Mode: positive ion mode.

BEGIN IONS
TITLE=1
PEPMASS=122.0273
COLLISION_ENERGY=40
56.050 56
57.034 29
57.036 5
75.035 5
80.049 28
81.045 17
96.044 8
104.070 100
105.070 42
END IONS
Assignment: Peaks explained: 57.034 C3H5O+, 56.050 C3H6N+. Ion formula C3H8NO2S+; adduct and structure open. The spectrum may be mixed. Retention 4.5 min.

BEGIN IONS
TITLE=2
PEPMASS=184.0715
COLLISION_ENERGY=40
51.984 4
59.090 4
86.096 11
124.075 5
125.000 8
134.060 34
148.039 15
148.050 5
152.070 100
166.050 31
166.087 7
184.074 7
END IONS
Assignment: Low-mass fragments fit 86.096 C5H12N+. Retention 3.8 min.

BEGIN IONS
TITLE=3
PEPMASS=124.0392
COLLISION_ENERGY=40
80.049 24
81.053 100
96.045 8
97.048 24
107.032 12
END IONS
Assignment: Assigned ions: 96.045 C5H6NO+, 80.049 C5H6N+. Ion formula C6H6NO2+; adduct and structure open. The spectrum may be mixed. Retention 4.2 min.

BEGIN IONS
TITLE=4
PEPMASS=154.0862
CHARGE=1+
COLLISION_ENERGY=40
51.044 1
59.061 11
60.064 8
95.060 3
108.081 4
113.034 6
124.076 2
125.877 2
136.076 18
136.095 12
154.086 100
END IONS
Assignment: Neutral losses: H2O to 136.076, CH2O2 to 108.081. Low-mass fragments fit 136.076 C8H10NO+, 124.076 C7H10NO+, 108.081 C7H10N+, 95.060 C5H7N2+, 59.061 C2H7N2+. Retention 5.2 min.

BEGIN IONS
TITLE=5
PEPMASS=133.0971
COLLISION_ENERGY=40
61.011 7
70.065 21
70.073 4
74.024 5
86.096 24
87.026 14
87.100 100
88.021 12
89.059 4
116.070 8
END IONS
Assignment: Fragments: 116.070 C5H10NO2+, 74.024 C2H4NO2+, 70.065 C4H8N+. Ion formula C5H13N2O2+; adduct and structure open. The spectrum may be mixed. Retention 4.0 min.

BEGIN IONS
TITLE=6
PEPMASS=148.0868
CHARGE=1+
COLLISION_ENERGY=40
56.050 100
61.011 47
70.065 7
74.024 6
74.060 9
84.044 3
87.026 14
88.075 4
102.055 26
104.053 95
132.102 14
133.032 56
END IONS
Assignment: Low-mass fragments fit 70.065 C4H8N+. Retention 3.7 min.

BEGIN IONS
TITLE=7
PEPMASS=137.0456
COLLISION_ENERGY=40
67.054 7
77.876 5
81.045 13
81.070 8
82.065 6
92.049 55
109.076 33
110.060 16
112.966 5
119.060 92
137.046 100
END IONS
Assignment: Low-mass fragments fit 92.049 C6H6N+, 82.065 C5H8N+, 81.045 C4H5N2+, 67.054 C5H7+. The spectrum may be mixed. Retention 3.7 min.

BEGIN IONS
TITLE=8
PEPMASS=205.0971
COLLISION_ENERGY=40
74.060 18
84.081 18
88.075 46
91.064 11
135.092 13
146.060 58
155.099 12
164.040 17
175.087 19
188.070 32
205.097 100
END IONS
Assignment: Neutral losses: NH3 to 188.070, CH2O to 175.087. Low-mass fragments fit 84.081 C5H10N+. Retention 4.1 min.

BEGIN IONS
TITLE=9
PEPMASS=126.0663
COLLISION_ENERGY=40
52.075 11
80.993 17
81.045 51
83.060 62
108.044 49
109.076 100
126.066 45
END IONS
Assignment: Neutral losses: HNCO to 83.060, CH3NO to 81.045. Peaks explained: 83.060 C4H7N2+, 81.045 C4H5N2+. Ion formula probably C5H8N3O+. The spectrum may be mixed. Retention 4.8 min.

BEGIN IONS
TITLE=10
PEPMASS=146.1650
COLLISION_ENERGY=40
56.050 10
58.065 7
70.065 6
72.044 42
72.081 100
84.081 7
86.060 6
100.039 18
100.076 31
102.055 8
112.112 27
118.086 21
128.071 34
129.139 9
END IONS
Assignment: C7H20N3+; most likely C7H19N3 as [M+H]+. No structure assigned. The spectrum may be mixed. Retention 4.1 min.

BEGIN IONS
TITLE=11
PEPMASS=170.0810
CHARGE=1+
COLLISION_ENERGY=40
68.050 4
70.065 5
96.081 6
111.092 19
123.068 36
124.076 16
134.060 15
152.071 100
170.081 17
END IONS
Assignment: Neutral losses: H2O to 152.071, 2 H2O to 134.060, CH2O2 to 124.076. Fragments: 152.071 C8H10NO2+, 134.060 C8H8NO+, 124.076 C7H10NO+, 96.081 C6H10N+. Likely pyridoxine, Cc1ncc(CO)c(CO)c1O (C8H11NO3, [M+H]+). Likely class: Pyridines and derivatives. Retention 4.2 min.
Chance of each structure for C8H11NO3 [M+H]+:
- 0.70 pyridoxine, Cc1ncc(CO)c(CO)c1O
- 0.30 other

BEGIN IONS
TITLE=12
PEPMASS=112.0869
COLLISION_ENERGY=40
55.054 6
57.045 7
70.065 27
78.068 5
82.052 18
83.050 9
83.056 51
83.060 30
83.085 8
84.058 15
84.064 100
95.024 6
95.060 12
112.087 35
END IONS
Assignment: Ion formula C5H10N3+; adduct and structure open. The spectrum may be mixed. Retention 4.7 min.

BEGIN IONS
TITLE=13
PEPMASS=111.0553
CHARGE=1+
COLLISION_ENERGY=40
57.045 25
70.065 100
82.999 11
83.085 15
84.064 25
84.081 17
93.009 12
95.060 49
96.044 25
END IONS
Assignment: Ion formula probably C5H7N2O+. Some main peaks are unassigned, so the spectrum may be mixed. Retention 4.1 min.

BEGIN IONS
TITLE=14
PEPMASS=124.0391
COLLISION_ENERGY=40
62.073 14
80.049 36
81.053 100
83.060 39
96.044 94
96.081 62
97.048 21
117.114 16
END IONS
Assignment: Neutral losses: CO to 96.044, CO2 to 80.049. Ion formula probably C6H6NO2+. This spectrum alone may not be enough to confirm it. The spectrum may be mixed. Retention 5.1 min.

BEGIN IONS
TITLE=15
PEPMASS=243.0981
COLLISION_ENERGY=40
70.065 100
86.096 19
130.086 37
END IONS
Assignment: Low-mass fragments fit 130.086 C6H12NO2+, 86.096 C5H12N+, 70.065 C4H8N+. Candidate ion formulas, none certain: C10H15N2O5+ (score 0.11, explains 79%). The spectrum may be mixed. Retention 3.7 min.

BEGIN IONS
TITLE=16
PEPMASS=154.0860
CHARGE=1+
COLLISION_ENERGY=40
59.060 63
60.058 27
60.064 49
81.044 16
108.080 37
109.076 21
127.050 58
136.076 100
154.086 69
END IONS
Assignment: Neutral losses: H2O to 136.076, CH2O2 to 108.080. Low-mass fragments fit 136.076 C8H10NO+, 109.076 C6H9N2+, 108.080 C7H10N+, 81.044 C4H5N2+, 59.060 C2H7N2+. Retention 4.3 min.

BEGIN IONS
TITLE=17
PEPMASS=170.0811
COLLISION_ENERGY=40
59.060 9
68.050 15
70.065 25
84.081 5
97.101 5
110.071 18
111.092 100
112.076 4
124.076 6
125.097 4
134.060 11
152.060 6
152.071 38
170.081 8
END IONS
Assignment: Neutral losses: H2O to 152.071. Fragment formulas: 152.071 C8H10NO2+, 134.060 C8H8NO+, 124.076 C7H10NO+, 84.081 C5H10N+, 70.065 C4H8N+, 68.050 C4H6N+. C8H12NO3+; most likely C8H11NO3 as [M+H]+. No structure assigned. The spectrum may be mixed. Retention 5.2 min.

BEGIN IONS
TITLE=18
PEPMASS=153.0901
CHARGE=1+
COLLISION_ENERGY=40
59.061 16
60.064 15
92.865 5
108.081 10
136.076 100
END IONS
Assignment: Low-mass fragments fit 108.081 C7H10N+, 59.061 C2H7N2+. Retention 4.1 min.

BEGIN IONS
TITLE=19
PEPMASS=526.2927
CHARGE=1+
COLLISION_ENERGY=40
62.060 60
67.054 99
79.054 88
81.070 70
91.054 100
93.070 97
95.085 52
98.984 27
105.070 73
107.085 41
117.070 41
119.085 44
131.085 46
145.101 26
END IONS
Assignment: Peaks explained: 93.070 C7H9+, 91.054 C7H7+, 79.054 C6H7+, 67.054 C5H7+. C27H45NO7P+; most likely C27H44NO7P as [M+H]+. No structure assigned. Retention 3.7 min.

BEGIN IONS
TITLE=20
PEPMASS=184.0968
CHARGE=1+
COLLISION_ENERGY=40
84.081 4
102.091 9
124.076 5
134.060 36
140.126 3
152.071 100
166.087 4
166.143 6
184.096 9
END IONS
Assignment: Neutral losses: CH4O to 152.071. Fragments: 152.071 C8H10NO2+, 134.060 C8H8NO+, 124.076 C7H10NO+, 102.091 C5H12NO+, 84.081 C5H10N+. Tentatively Ginkgotoxin, COCc1c(CO)cnc(C)c1O (C9H13NO3, [M+H]+). Likely class: Pyridines and derivatives. Retention 4.0 min.
Chance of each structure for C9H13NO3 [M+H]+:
- 0.53 Ginkgotoxin, COCc1c(CO)cnc(C)c1O
- 0.05 4-(methoxymethyl)-2,6-dimethylpyridine-3,5-diol, COCc1c(O)c(C)nc(C)c1O
- 0.03 5-methoxy-4-(methoxymethyl)-2-methylpyridin-3-ol, COCc1c(OC)cnc(C)c1O
- 0.39 other

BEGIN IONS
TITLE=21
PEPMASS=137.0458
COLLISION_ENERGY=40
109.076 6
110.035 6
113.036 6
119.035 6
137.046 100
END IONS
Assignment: Neutral losses: H2O to 119.035, HCN to 110.035. Fragment formulas: 119.035 C5H3N4+, 110.035 C4H4N3O+. C5H5N4O+; most likely C5H4N4O as [M+H]+. No structure assigned. The spectrum may be mixed. Retention 4.7 min.

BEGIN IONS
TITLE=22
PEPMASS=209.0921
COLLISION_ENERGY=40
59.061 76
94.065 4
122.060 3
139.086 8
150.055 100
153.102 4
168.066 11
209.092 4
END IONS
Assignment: Fragments: 168.066 C8H10NO3+, 150.055 C8H8NO2+, 139.086 C7H11N2O+, 94.065 C6H8N+, 59.061 C2H7N2+. Ion formula probably C10H13N2O3+. The spectrum may be mixed. Retention 5.2 min.

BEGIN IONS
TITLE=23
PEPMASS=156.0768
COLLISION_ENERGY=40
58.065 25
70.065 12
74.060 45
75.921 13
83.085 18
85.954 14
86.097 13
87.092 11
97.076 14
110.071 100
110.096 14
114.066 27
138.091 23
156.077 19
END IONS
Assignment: Neutral losses: CH2O2 to 110.071. Low-mass fragments fit 114.066 C4H8N3O+, 110.071 C5H8N3+, 97.076 C5H9N2+, 83.085 C6H11+, 74.060 C3H8NO+, 70.065 C4H8N+, 58.065 C3H8N+. The spectrum may be mixed. Retention 4.0 min.

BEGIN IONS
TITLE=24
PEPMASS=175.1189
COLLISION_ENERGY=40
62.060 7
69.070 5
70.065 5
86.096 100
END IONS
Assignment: Ion formula probably C6H15N4O2+. This spectrum alone may not be enough to confirm it. The spectrum may be mixed. Retention 5.2 min.
Chance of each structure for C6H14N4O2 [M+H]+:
- 0.29 Arginine, NC(N)=NCCCC(N)C(=O)O
- 0.71 other

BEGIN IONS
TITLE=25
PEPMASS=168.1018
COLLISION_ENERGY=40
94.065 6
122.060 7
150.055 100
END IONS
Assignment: Main product ions: 122.060 C7H8NO+, 94.065 C6H8N+. Ion formula probably C9H14NO2+. Some main peaks are unassigned, so the spectrum may be mixed. The spectrum may be mixed. Retention 5.2 min.

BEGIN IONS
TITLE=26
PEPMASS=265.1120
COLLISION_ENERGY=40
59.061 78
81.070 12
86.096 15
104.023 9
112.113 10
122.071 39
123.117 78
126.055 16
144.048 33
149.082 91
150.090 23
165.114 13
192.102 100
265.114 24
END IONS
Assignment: Ion formula probably C12H17N4OS+. This spectrum alone may not be enough to confirm it. The spectrum may be mixed. Retention 4.0 min.

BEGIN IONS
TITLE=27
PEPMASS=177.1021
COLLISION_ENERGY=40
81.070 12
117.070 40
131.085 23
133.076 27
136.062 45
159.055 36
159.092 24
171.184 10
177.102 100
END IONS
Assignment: Neutral losses: H2O to 159.092. Main product ions: 133.076 C8H9N2+, 117.070 C9H9+. Ion formula probably C10H13N2O+. Retention 3.6 min.

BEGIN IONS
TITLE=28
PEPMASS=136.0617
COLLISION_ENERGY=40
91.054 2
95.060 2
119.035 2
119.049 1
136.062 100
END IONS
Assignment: Neutral losses: NH3 to 119.035. Ion formula probably C5H6N5+. Possibly formed in the source. Retention 5.3 min.

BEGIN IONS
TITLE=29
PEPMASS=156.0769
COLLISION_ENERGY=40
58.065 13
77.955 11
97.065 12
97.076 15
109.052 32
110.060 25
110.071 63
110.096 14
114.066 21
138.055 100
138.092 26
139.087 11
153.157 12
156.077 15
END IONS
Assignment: Neutral losses: CH2O2 to 110.071. Ion formula probably C6H10N3O2+. This spectrum alone may not be enough to confirm it. The spectrum may be mixed. Retention 4.9 min.

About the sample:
Organism listed for the study: Homo sapiens
Mass spectrometer: Thermo Q Exactive Plus Orbitrap
This injection: material: Brain; chromatography: HILIC; Water''s Xbridge amide (100 x 3mm, 3.5 um)
Title: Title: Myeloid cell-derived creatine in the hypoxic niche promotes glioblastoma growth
